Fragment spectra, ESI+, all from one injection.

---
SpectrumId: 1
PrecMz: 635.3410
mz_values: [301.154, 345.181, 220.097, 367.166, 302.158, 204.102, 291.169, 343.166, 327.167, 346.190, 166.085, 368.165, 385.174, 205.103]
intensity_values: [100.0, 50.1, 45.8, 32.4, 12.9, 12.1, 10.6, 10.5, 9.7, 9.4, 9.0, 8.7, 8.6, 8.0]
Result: Tentative composition C33H48N4NaO7+. Another ion of the same compound would help confirm this. (p = 0.64). tR 4.3 min.
Assigned peaks: 204.102 = C12H14NO2+; 220.097 = C12H14NO3+; 291.169 = C14H24N2NaO3+; 301.154 = C17H21N2O3+; 345.181 = C19H25N2O4+; 346.190 = C20H25N3NaO+; 385.174 = C19H26N2NaO5+

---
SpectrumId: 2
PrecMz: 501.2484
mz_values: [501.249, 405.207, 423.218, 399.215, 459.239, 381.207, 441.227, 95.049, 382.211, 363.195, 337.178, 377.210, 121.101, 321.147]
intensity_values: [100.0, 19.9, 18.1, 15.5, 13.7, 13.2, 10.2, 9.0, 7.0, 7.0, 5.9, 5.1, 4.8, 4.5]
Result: Tentative composition C28H37O8+. (p = 0.89). tR 4.3 min.
Assigned peaks: 95.049 = C6H7O+; 121.101 = C9H13+; 363.195 = C24H27O3+; 381.207 = C24H29O4+; 405.207 = C26H29O4+ loss of C2H8O4; 423.218 = C26H31O5+ loss of C2H6O3; 441.227 = C26H33O6+ loss of C2H4O2; 459.239 = C26H35O7+ loss of C2H2O; 501.249 = precursor

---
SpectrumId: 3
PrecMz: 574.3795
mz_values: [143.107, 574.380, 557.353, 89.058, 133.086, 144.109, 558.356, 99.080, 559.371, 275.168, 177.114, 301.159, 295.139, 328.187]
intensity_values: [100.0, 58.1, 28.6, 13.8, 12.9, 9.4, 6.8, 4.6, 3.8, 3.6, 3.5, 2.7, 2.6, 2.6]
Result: Tentatively CCCCCC(=O)OCCOCCOCCOCCOCCOCCOCCOCCOCCOCCO (C26H52O12, [M+NH4]+). (p = 0.68). tR 4.3 min.
Assigned peaks: 99.080 = C6H11O+; 133.086 = C6H13O3+; 143.107 = C8H15O2+; 557.353 = C26H53O12+ loss of NH3; 574.380 = precursor
Ranked candidates for C26H52O12 [M+NH4]+: CCCCCC(=O)OCCOCCOCCOCCOCCOCCOCCOCCOCCOCCO (68%); CCC(C)(C)C(=O)OCCOCCOCCOCCOCCOCCOCCOCCOCCOCCO (4%); other (28%)

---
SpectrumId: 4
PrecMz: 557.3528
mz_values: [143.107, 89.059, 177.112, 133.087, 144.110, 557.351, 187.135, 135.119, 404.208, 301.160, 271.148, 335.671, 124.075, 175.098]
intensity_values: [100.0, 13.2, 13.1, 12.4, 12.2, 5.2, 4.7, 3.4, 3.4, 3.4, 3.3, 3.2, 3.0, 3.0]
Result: Tentative composition C26H53O12+. A better scan would help confirm this. (p = 0.89). tR 4.4 min.
Assigned peaks: 143.107 = C8H15O2+; 177.112 = C8H17O4+; 557.351 = precursor

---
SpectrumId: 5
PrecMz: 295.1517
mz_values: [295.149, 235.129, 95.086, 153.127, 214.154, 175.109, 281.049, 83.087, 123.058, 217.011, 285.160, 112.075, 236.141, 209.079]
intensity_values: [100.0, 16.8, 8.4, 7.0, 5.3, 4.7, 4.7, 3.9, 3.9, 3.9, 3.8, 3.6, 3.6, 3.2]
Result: Low-mass fragments fit 153.127 C10H17O+, 95.086 C7H11+. No confident formula. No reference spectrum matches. tR 4.4 min.

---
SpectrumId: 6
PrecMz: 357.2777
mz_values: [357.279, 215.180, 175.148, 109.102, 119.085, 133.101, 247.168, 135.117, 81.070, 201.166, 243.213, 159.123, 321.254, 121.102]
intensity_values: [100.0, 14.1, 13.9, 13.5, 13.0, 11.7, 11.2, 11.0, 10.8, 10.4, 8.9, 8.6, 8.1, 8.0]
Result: Tentative composition C24H37O2+. tR 4.4 min.

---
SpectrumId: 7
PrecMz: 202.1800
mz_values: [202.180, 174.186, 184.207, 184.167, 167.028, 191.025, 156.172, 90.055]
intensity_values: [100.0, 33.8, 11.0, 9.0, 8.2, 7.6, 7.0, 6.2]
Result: The ion is C11H24NO2+. A better scan would help confirm this. tR 4.4 min.

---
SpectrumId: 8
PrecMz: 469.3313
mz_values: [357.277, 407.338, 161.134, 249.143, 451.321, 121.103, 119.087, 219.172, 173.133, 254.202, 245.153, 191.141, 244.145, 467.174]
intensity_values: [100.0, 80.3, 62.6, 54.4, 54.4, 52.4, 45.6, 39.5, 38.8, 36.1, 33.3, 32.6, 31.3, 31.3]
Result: Losses from the precursor: H2O to 451.321. No confident formula. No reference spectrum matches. tR 4.4 min.

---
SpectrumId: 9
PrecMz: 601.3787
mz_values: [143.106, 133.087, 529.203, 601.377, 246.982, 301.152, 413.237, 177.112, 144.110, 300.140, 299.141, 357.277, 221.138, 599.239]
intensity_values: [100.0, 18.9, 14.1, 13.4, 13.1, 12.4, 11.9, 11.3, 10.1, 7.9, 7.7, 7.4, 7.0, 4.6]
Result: Tentative composition C28H57O13+. (p = 0.53). tR 4.4 min.
Assigned peaks: 143.106 = C8H15O2+; 177.112 = C8H17O4+; 221.138 = C10H21O5+; 601.377 = precursor
Ranked candidates for C28H56O13 [M+H]+: CCC(C)(C)C(=O)OCCOCCOCCOCCOCCOCCOCCOCCOCCOCCOCCO (14%); other (86%)

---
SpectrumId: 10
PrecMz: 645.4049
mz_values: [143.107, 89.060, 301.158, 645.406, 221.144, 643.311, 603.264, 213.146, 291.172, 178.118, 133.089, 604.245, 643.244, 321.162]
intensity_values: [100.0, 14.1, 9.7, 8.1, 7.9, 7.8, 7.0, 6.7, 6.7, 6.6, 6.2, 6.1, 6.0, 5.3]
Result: The ion is C30H61O14+. A better scan would help confirm this. (p = 0.94). tR 4.4 min.
Assigned peaks: 89.060 = C4H9O2+; 143.107 = C8H15O2+; 301.158 = C22H21O+; 645.406 = precursor

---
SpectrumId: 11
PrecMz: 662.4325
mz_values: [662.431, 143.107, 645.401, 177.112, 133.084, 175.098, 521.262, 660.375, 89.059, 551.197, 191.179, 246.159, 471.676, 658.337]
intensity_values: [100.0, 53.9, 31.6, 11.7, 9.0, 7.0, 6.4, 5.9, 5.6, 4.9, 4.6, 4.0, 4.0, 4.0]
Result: Tentative composition C30H64NO14+. (p = 0.80). tR 4.4 min.
Assigned peaks: 89.059 = C4H9O2+; 143.107 = C8H15O2+; 177.112 = C8H17O4+; 191.179 = C14H23+; 662.431 = precursor

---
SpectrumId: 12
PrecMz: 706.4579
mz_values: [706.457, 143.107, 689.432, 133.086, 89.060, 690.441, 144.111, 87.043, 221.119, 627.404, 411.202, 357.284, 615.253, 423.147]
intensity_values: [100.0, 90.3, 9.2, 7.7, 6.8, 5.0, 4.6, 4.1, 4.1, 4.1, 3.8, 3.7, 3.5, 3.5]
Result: Tentative composition C32H68NO15+. (p = 0.53). tR 4.4 min.
Assigned peaks: 87.043 = C4H7O2+; 89.060 = C4H9O2+; 133.086 = C6H13O3+; 143.107 = C8H15O2+; 689.432 = C32H65O15+ loss of NH3; 706.457 = precursor

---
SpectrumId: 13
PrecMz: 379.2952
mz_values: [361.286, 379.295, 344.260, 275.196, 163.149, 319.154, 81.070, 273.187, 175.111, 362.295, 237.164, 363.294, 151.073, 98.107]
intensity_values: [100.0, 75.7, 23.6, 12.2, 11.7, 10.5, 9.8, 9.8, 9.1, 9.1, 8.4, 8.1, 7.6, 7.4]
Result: Tentative composition C22H39N2O3+. (p = 0.77). tR 4.4 min.
Assigned peaks: 81.070 = C6H9+; 163.149 = C12H19+; 175.111 = C12H15O+; 344.260 = C22H34NO2+ loss of H2O + NH3; 361.286 = C22H37N2O2+ loss of H2O; 379.295 = precursor

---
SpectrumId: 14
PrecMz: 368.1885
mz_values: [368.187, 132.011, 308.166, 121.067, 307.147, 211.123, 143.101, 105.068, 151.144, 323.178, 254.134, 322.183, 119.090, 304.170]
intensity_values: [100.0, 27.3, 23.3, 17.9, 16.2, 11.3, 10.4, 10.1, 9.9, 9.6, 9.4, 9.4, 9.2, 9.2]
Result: Losses from the precursor: CH2O2 to 322.183. No confident formula. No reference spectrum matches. tR 4.5 min.

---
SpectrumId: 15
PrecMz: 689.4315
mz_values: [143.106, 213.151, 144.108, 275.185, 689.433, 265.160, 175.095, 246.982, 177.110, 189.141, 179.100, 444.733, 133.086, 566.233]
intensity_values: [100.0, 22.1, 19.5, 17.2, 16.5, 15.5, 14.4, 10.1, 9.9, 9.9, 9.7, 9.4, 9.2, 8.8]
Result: Tentative composition C32H65O15+. Another ion of the same compound would help confirm this. tR 4.5 min.

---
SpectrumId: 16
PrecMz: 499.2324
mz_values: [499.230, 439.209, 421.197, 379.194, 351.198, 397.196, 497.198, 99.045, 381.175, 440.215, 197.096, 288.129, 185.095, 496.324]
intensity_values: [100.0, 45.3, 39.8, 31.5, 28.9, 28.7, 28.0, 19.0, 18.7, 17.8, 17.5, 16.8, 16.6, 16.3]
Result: No confident formula. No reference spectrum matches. tR 4.5 min.

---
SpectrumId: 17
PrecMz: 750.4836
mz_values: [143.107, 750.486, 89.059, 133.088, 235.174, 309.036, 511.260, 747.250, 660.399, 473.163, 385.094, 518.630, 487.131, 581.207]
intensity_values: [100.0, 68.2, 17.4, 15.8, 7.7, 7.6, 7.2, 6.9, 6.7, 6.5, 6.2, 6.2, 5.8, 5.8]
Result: Likely formula C34H68O16 ([M+NH4]+, ion C34H72NO16+). A better scan would help confirm this. (p = 0.81). tR 4.5 min.
Assigned peaks: 143.107 = C8H15O2+; 750.486 = precursor
Ranked candidates for C34H68O16 [M+NH4]+: CCCCCC(=O)OCCOCCOCCOCCOCCOCCOCCOCCOCCOCCOCCOCCOCCOCCO (in silico) (16%); other (84%)

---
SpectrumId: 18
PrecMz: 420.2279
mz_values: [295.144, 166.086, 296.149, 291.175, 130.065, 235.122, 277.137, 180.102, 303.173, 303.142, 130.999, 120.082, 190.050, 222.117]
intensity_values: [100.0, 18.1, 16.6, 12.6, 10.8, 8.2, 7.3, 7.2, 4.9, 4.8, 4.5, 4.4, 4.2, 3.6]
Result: Tentative composition C25H30N3O3+. (p = 0.61). tR 4.5 min.
Assigned peaks: 130.065 = C9H8N+; 166.086 = C9H12NO2+; 180.102 = C10H14NO2+; 190.050 = C10H8NO3+; 235.122 = C16H15N2+; 291.175 = C21H23O+; 295.144 = C18H19N2O2+

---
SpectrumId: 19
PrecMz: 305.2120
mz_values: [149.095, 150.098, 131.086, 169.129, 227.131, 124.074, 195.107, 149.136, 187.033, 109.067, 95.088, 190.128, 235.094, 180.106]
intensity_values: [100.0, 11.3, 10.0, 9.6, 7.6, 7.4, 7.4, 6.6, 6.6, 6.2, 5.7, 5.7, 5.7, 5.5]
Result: Tentative composition C19H29O3+. A better scan would help confirm this. tR 4.5 min.

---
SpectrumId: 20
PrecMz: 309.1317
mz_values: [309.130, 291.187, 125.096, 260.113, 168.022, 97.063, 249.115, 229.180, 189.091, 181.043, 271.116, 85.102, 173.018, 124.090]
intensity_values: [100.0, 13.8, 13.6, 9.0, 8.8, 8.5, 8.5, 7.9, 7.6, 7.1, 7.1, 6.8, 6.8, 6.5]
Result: Tentative composition C14H22NaO6+. A better scan would help confirm this. tR 4.6 min.

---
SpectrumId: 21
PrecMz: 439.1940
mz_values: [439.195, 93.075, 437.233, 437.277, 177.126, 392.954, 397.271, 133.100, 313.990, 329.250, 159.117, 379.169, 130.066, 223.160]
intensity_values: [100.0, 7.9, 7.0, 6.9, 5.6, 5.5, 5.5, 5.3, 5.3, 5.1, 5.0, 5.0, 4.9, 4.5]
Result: The ion is C20H32NaO9+. A better scan would help confirm this. tR 4.6 min.

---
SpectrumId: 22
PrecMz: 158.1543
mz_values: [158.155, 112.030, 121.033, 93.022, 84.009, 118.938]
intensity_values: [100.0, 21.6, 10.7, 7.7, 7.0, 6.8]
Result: Tentative composition C9H20NO+. tR 4.6 min.

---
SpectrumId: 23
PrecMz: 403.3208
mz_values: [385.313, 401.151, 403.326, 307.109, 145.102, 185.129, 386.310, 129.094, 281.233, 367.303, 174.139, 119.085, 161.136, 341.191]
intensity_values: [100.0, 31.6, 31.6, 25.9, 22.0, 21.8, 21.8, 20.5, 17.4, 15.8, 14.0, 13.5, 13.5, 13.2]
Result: Tentative composition C26H43O3+. tR 4.6 min.

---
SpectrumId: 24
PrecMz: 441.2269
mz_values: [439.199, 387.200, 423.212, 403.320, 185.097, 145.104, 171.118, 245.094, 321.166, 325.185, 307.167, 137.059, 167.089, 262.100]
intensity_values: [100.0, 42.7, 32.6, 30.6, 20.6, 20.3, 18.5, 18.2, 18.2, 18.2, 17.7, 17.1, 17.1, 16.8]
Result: No confident formula. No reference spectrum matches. tR 4.6 min.

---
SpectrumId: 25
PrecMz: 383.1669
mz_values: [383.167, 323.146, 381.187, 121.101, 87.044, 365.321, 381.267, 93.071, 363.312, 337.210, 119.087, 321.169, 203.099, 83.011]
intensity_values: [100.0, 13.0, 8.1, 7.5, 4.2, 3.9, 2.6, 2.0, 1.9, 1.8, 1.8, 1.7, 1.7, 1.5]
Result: Tentative composition C17H28NaO8+. A better scan would help confirm this. (p = 0.82). tR 4.6 min.
Assigned peaks: 83.011 = C2H4NaO2+; 87.044 = C4H7O2+; 121.101 = C9H13+; 323.146 = C15H24NaO6+ loss of C2H4O2; 383.167 = precursor

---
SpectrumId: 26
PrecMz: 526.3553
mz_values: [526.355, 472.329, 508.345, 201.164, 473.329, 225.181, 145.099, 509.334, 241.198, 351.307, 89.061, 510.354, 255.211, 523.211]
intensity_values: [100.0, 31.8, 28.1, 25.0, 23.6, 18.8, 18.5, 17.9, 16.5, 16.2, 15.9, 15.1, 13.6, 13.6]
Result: Tentative composition C29H52NO5S+. A better scan would help confirm this. tR 4.6 min.

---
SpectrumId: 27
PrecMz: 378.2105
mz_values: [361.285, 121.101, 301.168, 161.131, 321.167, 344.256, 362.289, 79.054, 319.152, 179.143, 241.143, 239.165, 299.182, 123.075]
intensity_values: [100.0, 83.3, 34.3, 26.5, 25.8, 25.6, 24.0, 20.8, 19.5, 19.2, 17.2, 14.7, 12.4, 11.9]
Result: Tentative composition C17H32NO8+. A better scan would help confirm this. Much of the strong signal is not assigned to this ion. tR 4.6 min.

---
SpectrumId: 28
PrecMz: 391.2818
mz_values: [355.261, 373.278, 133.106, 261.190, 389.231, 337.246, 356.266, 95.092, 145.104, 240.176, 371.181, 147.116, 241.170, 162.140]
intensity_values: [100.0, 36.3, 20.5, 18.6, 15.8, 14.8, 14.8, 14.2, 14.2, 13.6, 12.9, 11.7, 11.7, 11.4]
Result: Tentative composition C22H40NaO4+. A better scan would help confirm this. Much of the strong signal is not assigned to this ion. tR 4.7 min.

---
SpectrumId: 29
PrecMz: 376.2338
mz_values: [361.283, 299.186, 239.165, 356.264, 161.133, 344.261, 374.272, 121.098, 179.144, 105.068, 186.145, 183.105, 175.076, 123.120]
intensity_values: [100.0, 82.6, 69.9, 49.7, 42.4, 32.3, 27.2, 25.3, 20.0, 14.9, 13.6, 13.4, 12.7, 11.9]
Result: The ion is C18H34NO7+. A better scan would help confirm this. Much of the strong signal is not assigned to this ion. tR 4.7 min.

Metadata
Organism or sample type: Homo sapiens
MS platform: maXis
Study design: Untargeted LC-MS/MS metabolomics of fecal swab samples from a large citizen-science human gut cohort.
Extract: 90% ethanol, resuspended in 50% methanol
Clinical group: unhealthy (not otherwise specified)
Material: feces
Project: AmericanGut3K dataset
MassIVE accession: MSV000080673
